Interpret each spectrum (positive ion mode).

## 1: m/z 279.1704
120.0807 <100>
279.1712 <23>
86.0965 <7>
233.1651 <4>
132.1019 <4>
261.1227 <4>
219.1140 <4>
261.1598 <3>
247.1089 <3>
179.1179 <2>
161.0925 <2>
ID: [M+H]+ of C15H22N2O3; a weak lead is H-Phe-Leu-OH, CC(C)CC(NC(=O)C(N)Cc1ccccc1)C(=O)O or something close to it. Observed at 234 s.
Assigned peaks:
m/z 279.1712 C15H23N2O3+ (precursor)
m/z 233.1651 C14H21N2O+
m/z 132.1019 C6H14NO2+
m/z 120.0807 C8H10N+
m/z 86.0965 C5H12N+

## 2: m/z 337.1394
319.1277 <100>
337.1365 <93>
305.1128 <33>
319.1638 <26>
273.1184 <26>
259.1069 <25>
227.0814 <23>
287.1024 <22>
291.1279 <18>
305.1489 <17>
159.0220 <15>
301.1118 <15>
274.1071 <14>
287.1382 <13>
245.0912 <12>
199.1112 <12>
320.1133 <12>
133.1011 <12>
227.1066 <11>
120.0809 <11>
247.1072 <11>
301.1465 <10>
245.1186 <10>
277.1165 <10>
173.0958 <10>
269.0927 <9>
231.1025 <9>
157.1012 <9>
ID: Losses from the precursor: NH3 to 320.1133, H2O to 319.1277, CH4O to 305.1128. By mass alone: 157.1012 C12H13+, 133.1011 C10H13+, 120.0809 C8H10N+. No confident formula. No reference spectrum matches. Observed at 232 s.

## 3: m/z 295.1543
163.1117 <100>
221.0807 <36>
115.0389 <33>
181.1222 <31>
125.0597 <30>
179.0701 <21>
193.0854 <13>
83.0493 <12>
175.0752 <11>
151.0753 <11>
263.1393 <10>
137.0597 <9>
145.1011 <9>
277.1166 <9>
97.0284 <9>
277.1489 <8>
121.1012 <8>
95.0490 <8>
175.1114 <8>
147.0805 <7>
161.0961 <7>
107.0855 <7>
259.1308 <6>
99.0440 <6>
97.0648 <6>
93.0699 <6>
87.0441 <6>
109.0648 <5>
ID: Losses from the precursor: C5H8O4 to 163.1117. Ranked ion formulas (unconfirmed): C16H23O5+ (89% of fragment height). The first would be C16H22O5 as [M+H]+. Assuming C16H23O5+: main product ions: 221.0807 C12H13O4+, 193.0854 C11H13O3+, 181.1222 C11H17O2+, 179.0701 C10H11O3+, 175.1114 C12H15O+, 175.0752 C11H11O2+, 163.1117 C11H15O+, 161.0961 C11H13O+, 151.0753 C9H11O2+, 147.0805 C10H11O+, 145.1011 C11H13+, 137.0597 C8H9O2+, 125.0597 C7H9O2+, 121.1012 C9H13+, 115.0389 C5H7O3+, 109.0648 C7H9O+, 107.0855 C8H11+, 99.0440 C5H7O2+, 97.0648 C6H9O+, 97.0284 C5H5O2+, 95.0490 C6H7O+, 93.0699 C7H9+, 87.0441 C4H7O2+, 83.0493 C5H7O+. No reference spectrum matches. Observed at 241 s.

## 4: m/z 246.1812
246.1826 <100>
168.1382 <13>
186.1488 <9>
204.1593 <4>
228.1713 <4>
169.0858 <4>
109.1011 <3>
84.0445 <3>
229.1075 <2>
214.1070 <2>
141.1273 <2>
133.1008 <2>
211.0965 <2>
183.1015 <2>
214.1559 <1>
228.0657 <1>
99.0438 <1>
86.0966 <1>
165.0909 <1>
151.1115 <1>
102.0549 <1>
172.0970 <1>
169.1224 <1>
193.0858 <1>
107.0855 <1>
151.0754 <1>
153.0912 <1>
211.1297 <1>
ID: Ion C11H24N3O3+, likely [M+H]+ of C11H23N3O3; structure open. Observed at 249 s.
Assigned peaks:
m/z 246.1826 C11H24N3O3+ (precursor)
m/z 228.1713 C11H22N3O2+
m/z 214.1559 C10H20N3O2+
m/z 204.1593 C10H22NO3+
m/z 186.1488 C10H20NO2+
m/z 172.0970 C8H14NO3+
m/z 169.1224 C10H17O2+
m/z 168.1382 C10H18NO+
m/z 153.0912 C9H13O2+
m/z 151.1115 C10H15O+
m/z 141.1273 C9H17O+
m/z 133.1008 C10H13+
m/z 109.1011 C8H13+
m/z 107.0855 C8H11+
m/z 102.0549 C4H8NO2+
m/z 99.0438 C5H7O2+
m/z 86.0966 C5H12N+
m/z 84.0445 C4H6NO+

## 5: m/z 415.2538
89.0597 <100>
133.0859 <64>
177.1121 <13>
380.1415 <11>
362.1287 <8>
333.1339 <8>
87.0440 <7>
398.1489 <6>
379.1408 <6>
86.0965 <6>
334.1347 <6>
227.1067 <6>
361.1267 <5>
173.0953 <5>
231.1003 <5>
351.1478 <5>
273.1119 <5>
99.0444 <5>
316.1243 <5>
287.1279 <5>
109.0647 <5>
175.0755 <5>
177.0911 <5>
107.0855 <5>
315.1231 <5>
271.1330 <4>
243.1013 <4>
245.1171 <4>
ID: [M+H]+ of C18H38O10, probably Nonaethylene glycol, OCCOCCOCCOCCOCCOCCOCCOCCOCCO. This scan alone may not settle the call. Observed at 234 s.
Assigned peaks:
m/z 227.1067 C15H15O2+
m/z 177.1121 C8H17O4+ (*CCOCCOCCOCCO)
m/z 177.0911 C11H13O2+
m/z 175.0755 C11H11O2+
m/z 173.0953 C12H13O+
m/z 133.0859 C6H13O3+ (*CCOCCOCCO)
m/z 109.0647 C7H9O+
m/z 107.0855 C8H11+
m/z 99.0444 C5H7O2+
m/z 89.0597 C4H9O2+ (*CCOCCO)
m/z 87.0440 C4H7O2+
Candidates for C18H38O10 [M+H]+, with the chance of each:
Nonaethylene glycol, OCCOCCOCCOCCOCCOCCOCCOCCOCCO: 0.77
something else: 0.23

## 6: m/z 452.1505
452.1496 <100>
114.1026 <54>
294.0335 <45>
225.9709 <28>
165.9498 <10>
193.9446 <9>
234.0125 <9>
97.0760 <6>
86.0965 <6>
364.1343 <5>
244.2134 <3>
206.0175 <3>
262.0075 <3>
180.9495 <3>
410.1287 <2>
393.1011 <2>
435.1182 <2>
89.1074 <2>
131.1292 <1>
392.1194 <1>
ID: By mass alone: 114.1026 C5H12N3+, 97.0760 C5H9N2+, 86.0965 C5H12N+. Ranked ion formulas (unconfirmed): C16H26N3O12+ (74% of fragment height). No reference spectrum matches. Observed at 252 s.

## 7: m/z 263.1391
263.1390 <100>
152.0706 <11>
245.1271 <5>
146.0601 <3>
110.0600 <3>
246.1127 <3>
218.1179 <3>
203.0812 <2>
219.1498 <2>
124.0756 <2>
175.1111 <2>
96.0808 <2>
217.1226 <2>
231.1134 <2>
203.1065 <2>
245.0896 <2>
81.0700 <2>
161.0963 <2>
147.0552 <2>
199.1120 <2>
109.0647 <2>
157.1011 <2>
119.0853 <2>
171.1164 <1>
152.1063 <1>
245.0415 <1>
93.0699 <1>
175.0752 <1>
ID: Ion formula probably C14H19N2O3+. Another ion of the same compound would help confirm this. Observed at 250 s.
Assigned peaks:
m/z 263.1390 C14H19N2O3+ (precursor)
m/z 246.1127 C14H16NO3+
m/z 231.1134 C13H15N2O2+
m/z 219.1498 C13H19N2O+
m/z 218.1179 C13H16NO2+
m/z 203.1065 C13H15O2+
m/z 203.0812 C11H11N2O2+
m/z 175.1111 C12H15O+
m/z 175.0752 C11H11O2+
m/z 171.1164 C13H15+
m/z 161.0963 C11H13O+
m/z 157.1011 C12H13+
m/z 152.1063 C9H14NO+
m/z 152.0706 C8H10NO2+
m/z 147.0552 C8H7N2O+
m/z 146.0601 C9H8NO+
m/z 124.0756 C7H10NO+
m/z 119.0853 C9H11+
m/z 110.0600 C6H8NO+
m/z 109.0647 C7H9O+
m/z 96.0808 C6H10N+
m/z 93.0699 C7H9+
m/z 81.0700 C6H9+

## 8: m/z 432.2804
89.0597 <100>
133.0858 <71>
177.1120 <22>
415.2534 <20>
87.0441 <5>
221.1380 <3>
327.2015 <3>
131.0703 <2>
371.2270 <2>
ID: [M+NH4]+ of C18H38O10, probably Nonaethylene glycol, OCCOCCOCCOCCOCCOCCOCCOCCOCCO. Class: Organooxygen compounds. Observed at 233 s.
Assigned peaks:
m/z 415.2534 C18H39O10+
m/z 177.1120 C8H17O4+ (*CCOCCOCCOCCO)
m/z 133.0858 C6H13O3+ (*CCOCCOCCO)
m/z 89.0597 C4H9O2+ (*CCOCCO)
m/z 87.0441 C4H7O2+
Candidates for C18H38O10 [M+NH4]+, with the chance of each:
Nonaethylene glycol, OCCOCCOCCOCCOCCOCCOCCOCCOCCO: 0.88
something else: 0.12

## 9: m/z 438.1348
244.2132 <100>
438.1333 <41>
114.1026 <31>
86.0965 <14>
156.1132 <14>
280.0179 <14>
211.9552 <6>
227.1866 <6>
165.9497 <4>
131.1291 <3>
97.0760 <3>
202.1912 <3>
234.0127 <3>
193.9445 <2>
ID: By mass alone: 156.1132 C7H14N3O+, 114.1026 C5H12N3+, 86.0965 C5H12N+. No confident formula. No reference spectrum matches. Observed at 228 s.

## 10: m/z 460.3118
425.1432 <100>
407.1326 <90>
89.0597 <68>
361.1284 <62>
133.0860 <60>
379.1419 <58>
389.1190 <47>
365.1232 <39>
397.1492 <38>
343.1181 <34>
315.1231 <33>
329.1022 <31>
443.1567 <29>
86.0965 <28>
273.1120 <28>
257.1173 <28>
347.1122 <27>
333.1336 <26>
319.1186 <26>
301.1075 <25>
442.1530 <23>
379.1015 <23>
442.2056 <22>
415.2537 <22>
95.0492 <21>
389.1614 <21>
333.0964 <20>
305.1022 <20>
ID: Ion formula probably C20H46NO10+. This scan alone may not settle the call. Some main peaks are unassigned, so the spectrum may be mixed. Observed at 234 s.

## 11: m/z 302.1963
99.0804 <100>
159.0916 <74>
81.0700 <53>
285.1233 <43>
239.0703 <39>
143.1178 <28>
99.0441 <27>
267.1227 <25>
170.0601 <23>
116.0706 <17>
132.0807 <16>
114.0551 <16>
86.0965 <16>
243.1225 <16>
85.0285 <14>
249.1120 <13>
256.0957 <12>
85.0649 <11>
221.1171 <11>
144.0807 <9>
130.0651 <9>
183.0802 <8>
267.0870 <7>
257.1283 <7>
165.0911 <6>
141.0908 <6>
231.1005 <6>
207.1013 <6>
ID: Losses from the precursor: C3H9N to 243.1225. By mass alone: 159.0916 C10H11N2+, 143.1178 C7H15N2O+, 141.0908 C8H13O2+, 116.0706 C5H10NO2+, 114.0551 C5H8NO2+, 99.0804 C6H11O+, 99.0441 C5H7O2+, 86.0965 C5H12N+, 85.0649 C5H9O+, 85.0285 C4H5O2+, 81.0700 C6H9+. No confident formula. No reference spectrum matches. Observed at 240 s.

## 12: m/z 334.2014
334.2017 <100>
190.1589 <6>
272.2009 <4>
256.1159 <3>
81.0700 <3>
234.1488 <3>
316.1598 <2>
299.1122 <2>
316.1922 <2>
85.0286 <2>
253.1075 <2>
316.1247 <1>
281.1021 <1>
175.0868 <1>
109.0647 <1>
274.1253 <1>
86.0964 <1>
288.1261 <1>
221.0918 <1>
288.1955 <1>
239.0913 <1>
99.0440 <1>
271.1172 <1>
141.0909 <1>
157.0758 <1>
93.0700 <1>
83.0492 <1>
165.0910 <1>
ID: Ion formula probably C19H28NO4+. Observed at 248 s.
Assigned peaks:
m/z 334.2017 C19H28NO4+ (precursor)
m/z 288.1955 C18H26NO2+
m/z 272.2009 C18H26NO+
m/z 234.1488 C14H20NO2+
m/z 190.1589 C13H20N+
m/z 165.0910 C10H13O2+
m/z 141.0909 C8H13O2+
m/z 109.0647 C7H9O+
m/z 99.0440 C5H7O2+
m/z 93.0700 C7H9+
m/z 86.0964 C5H12N+
m/z 85.0286 C4H5O2+
m/z 83.0492 C5H7O+
m/z 81.0700 C6H9+

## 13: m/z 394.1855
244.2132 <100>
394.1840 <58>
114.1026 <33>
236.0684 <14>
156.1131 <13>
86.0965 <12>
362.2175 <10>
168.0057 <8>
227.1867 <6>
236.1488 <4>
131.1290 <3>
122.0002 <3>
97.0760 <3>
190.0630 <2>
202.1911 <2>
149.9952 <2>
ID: By mass alone: 156.1131 C7H14N3O+, 114.1026 C5H12N3+, 86.0965 C5H12N+. Ranked ion formulas (unconfirmed): C15H29ClN5O5+ (92% of fragment height). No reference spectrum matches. Observed at 227 s.

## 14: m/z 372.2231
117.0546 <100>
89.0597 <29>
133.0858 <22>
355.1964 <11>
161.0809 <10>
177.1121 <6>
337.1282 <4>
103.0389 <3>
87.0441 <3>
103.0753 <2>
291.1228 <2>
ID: [M+NH4]+ of C15H30O9, probably COC(=O)COCCOCCOCCOCCOCCOCCO. Class: Carboxylic acids and derivatives. Observed at 246 s.
Assigned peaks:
m/z 355.1964 C15H31O9+
m/z 177.1121 C8H17O4+ (*CCOCCOCCOCCO)
m/z 161.0809 C7H13O4+
m/z 133.0858 C6H13O3+ (*CCOCCOCCO)
m/z 117.0546 C5H9O3+
m/z 89.0597 C4H9O2+ (*CCOCCO)
Candidates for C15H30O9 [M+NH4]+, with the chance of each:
COC(=O)COCCOCCOCCOCCOCCOCCO: 0.73
O=C(O)CCOCCOCCOCCOCCOCCOCCO: 0.05
something else: 0.22

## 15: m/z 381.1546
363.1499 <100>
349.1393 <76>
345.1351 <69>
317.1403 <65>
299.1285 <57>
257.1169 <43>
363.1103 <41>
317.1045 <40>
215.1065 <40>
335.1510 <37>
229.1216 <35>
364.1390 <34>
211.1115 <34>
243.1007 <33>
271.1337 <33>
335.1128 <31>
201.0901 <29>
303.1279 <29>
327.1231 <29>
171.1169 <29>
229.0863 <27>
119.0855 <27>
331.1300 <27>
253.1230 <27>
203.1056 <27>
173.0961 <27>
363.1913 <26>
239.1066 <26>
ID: Ion C19H25O8+, likely [M+H]+ of C19H24O8; structure open. Observed at 244 s.
Assigned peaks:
m/z 335.1128 C17H19O7+
m/z 327.1231 C19H19O5+
m/z 299.1285 C18H19O4+
m/z 271.1337 C17H19O3+
m/z 257.1169 C16H17O3+
m/z 253.1230 C17H17O2+
m/z 243.1007 C15H15O3+
m/z 239.1066 C16H15O2+
m/z 229.1216 C15H17O2+
m/z 229.0863 C14H13O3+
m/z 215.1065 C14H15O2+
m/z 211.1115 C15H15O+
m/z 203.1056 C13H15O2+
m/z 201.0901 C13H13O2+
m/z 173.0961 C12H13O+
m/z 171.1169 C13H15+
m/z 119.0855 C9H11+

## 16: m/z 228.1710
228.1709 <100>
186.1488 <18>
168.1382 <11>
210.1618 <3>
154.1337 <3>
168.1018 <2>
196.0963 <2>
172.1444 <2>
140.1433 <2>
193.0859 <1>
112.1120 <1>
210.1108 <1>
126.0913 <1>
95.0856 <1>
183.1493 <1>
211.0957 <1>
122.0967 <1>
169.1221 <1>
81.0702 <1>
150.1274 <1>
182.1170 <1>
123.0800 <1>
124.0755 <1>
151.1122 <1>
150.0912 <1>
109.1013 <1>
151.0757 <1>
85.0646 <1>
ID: Ion C11H22N3O2+, likely [M+H]+ of C11H21N3O2; structure open. Observed at 242 s.
Assigned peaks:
m/z 228.1709 C11H22N3O2+ (precursor)
m/z 186.1488 C10H20NO2+
m/z 183.1493 C10H19N2O+
m/z 172.1444 C8H18N3O+
m/z 169.1221 C10H17O2+
m/z 168.1382 C10H18NO+
m/z 168.1018 C9H14NO2+
m/z 154.1337 C8H16N3+
m/z 140.1433 C9H18N+
m/z 126.0913 C7H12NO+
m/z 122.0967 C8H12N+
m/z 112.1120 C7H14N+
m/z 95.0856 C7H11+
m/z 81.0702 C6H9+

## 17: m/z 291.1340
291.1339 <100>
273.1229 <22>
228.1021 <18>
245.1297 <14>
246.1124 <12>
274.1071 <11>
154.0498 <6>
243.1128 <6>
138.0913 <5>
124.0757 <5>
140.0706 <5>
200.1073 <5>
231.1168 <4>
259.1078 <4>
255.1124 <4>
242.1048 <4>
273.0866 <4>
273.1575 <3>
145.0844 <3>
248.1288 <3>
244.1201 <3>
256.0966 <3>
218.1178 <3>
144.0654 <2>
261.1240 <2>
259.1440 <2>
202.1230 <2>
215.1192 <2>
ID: Ion C15H19N2O4+, likely [M+H]+ of C15H18N2O4; structure open. Observed at 244 s.
Assigned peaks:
m/z 291.1339 C15H19N2O4+ (precursor)
m/z 274.1071 C15H16NO4+
m/z 273.1229 C15H17N2O3+
m/z 261.1240 C14H17N2O3+
m/z 259.1078 C14H15N2O3+
m/z 256.0966 C15H14NO3+
m/z 255.1124 C15H15N2O2+
m/z 248.1288 C14H18NO3+
m/z 246.1124 C14H16NO3+
m/z 244.1201 C14H16N2O2+•
m/z 243.1128 C14H15N2O2+
m/z 242.1048 C14H14N2O2+•
m/z 228.1021 C14H14NO2+
m/z 218.1178 C13H16NO2+
m/z 202.1230 C13H16NO+
m/z 200.1073 C13H14NO+
m/z 154.0498 C7H8NO3+
m/z 144.0654 C6H10NO3+
m/z 140.0706 C7H10NO2+
m/z 138.0913 C8H12NO+
m/z 124.0757 C7H10NO+

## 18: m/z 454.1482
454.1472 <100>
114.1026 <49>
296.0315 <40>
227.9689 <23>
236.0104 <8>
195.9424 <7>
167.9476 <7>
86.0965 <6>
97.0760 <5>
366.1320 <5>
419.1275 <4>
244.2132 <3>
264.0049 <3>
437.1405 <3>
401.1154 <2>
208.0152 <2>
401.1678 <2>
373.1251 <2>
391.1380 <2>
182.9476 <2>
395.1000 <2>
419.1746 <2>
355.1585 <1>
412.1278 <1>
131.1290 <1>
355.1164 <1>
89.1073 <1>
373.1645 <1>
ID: By mass alone: 114.1026 C5H12N3+, 97.0760 C5H9N2+, 86.0965 C5H12N+. No confident formula. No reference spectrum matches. Observed at 254 s.

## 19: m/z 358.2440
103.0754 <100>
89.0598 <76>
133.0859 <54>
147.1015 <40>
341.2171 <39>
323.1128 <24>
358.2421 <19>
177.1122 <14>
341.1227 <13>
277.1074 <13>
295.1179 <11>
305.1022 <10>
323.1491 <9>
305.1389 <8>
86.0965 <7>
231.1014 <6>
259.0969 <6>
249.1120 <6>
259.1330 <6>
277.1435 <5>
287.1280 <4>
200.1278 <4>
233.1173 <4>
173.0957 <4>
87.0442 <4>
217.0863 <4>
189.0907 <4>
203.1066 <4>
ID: [M+NH4]+ of C15H32O8; a weak lead is COCCOCCOCCOCCOCCOCCOCCO or something close to it. Class: Organooxygen compounds. Observed at 240 s.
Assigned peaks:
m/z 358.2421 C15H36NO8+ (precursor)
m/z 341.2171 C15H33O8+
m/z 189.0907 C12H13O2+
m/z 177.1122 C8H17O4+
m/z 173.0957 C12H13O+
m/z 147.1015 C7H15O3+
m/z 133.0859 C6H13O3+
m/z 103.0754 C5H11O2+
m/z 89.0598 C4H9O2+
m/z 87.0442 C4H7O2+
Candidates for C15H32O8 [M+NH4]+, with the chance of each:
COCCOCCOCCOCCOCCOCCOCCO: 0.40
something else: 0.60

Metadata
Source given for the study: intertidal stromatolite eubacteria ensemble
Mass spectrometer: Q Exactive
Run details: material: pool water (dissolved organic matter); setting: marine water; site: S9; method: C18 reverse phase, positive ESI, Q Exactive
Data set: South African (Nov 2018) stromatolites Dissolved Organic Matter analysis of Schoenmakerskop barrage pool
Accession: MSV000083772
